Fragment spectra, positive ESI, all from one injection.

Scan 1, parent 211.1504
#1 211.150; 100 <C13H23S+ precursor>
#2 153.054; 9
#3 151.074; 29
#4 141.072; 7 <C8H13S+ (C5H10 lost)>
#5 129.072; 8 <C7H13S+ (C6H10 lost)>
#6 121.100; 10 <C9H13+ (C4H10S lost)>
#7 109.101; 6 <C8H13+>
#8 107.085; 9 <C8H11+>
#9 107.048; 7
#10 101.041; 11 <C5H9S+>
#11 95.085; 14 <C7H11+>
#12 95.049; 7
#13 93.069; 6 <C7H9+>
#14 81.069; 12 <C6H9+>
Which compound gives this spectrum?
C13H23S+; most likely C13H22S as [M+H]+. No structure assigned. Confidence 0.86. tR 228 s.

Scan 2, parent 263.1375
#1 263.137; 100 <C14H19N2O3+ precursor>
#2 245.128; 5 <C14H17N2O2+ (H2O lost)>
#3 231.111; 6 <C13H15N2O2+ (CH4O lost)>
#4 217.082; 2
#5 215.117; 2 <C13H15N2O+ (CH4O2 lost)>
#6 203.118; 2 <C12H15N2O+ (C2H4O2 lost)>
#7 189.088; 2
#8 164.073; 14
#9 147.046; 3
#10 120.080; 3 <C8H10N+>
#11 116.070; 4 <C5H10NO2+>
#12 104.052; 4
#13 81.069; 2 <C6H9+>
#14 72.080; 14 <C4H10N+>
What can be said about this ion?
Ion formula probably C14H19N2O3+. A better scan would help confirm this. Confidence 0.77. tR 230 s.

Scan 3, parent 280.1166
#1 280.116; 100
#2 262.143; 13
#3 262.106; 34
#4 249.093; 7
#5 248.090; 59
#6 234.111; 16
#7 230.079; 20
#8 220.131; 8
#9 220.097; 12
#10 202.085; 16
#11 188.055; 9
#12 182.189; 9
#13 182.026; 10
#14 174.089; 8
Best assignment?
Ion formula probably C14H18NO5+. A better scan would help confirm this. tR 230 s.

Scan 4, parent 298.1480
#1 280.189; 23
#2 280.155; 4
#3 280.117; 10
#4 280.081; 7
#5 252.121; 4
#6 238.105; 5
#7 235.114; 5
#8 223.116; 7 <C9H19O6+ (C2H5NO2 lost)>
#9 220.095; 4
#10 161.080; 5 <C7H13O4+>
#11 117.054; 100 <C5H9O3+>
#12 103.075; 18 <C5H11O2+>
#13 103.038; 17 <C4H7O3+>
#14 59.049; 20 <C3H7O+>
Annotation?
Tentatively COC(=O)COCCOCCOCCOCC(=O)O (C11H20O8, [M+NH4]+). Class: Carboxylic acids and derivatives. Confidence 0.53. tR 231 s.
Possible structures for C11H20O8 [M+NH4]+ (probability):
  0.53 COC(=O)COCCOCCOCCOCC(=O)O
  0.47 other

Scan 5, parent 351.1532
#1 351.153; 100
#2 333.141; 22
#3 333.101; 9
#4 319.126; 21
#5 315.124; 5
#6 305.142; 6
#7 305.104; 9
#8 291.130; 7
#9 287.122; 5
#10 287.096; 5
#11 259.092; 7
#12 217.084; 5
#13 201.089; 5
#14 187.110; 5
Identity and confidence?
The ion is C17H23N2O6+. A better scan would help confirm this. tR 232 s.

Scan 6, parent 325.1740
#1 325.174; 100 <C16H25N2O5+ precursor>
#2 310.150; 16 <C15H22N2O5+•>
#3 308.111; 2
#4 307.125; 6
#5 295.127; 2 <C14H19N2O5+ (C2H6 lost)>
#6 293.112; 4
#7 289.110; 2
#8 280.116; 2
#9 279.131; 2
#10 266.161; 17 <C14H22N2O3+•>
#11 265.118; 2 <C13H17N2O4+ (C3H8O lost)>
#12 261.113; 2
#13 251.137; 20 <C13H19N2O3+ (C3H6O2 lost)>
#14 86.096; 3 <C5H12N+>
Which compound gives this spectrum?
Ion formula probably C16H25N2O5+. Confidence 0.69. tR 232 s.

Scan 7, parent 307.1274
#1 307.127; 100 <C15H19N2O5+ precursor>
#2 290.101; 7 <C15H16NO5+ (NH3 lost)>
#3 289.153; 14
#4 289.115; 26
#5 275.138; 7
#6 275.101; 11 <C14H15N2O4+ (CH4O lost)>
#7 261.117; 10
#8 247.143; 15
#9 247.105; 8
#10 243.098; 7 <C10H15N2O5+ (C5H4 lost)>
#11 215.104; 9
#12 206.116; 7 <C12H16NO2+>
#13 201.089; 8
#14 173.095; 7 <C12H13O+>
What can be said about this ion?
The ion is C15H19N2O5+. A better scan would help confirm this. Confidence 0.93. tR 233 s.

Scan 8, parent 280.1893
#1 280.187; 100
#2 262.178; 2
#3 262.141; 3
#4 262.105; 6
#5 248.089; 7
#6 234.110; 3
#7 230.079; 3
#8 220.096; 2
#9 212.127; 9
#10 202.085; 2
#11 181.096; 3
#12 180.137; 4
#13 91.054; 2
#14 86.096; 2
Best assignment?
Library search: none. Formula: undetermined. Mass differences fit H2O to 262.178, C5H8 to 212.127. Fragments with one fitting formula: 91.054 C7H7+, 86.096 C5H12N+. tR 233 s.

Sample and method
Source given for the study: environmental samples
Preparation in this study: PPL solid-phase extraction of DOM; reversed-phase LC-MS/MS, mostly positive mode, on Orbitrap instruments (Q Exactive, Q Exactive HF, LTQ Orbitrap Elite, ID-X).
This injection: extract: PPL solid-phase extraction; material: marine dissolved organic matter, PPL extract; method: laboratory 16
Project: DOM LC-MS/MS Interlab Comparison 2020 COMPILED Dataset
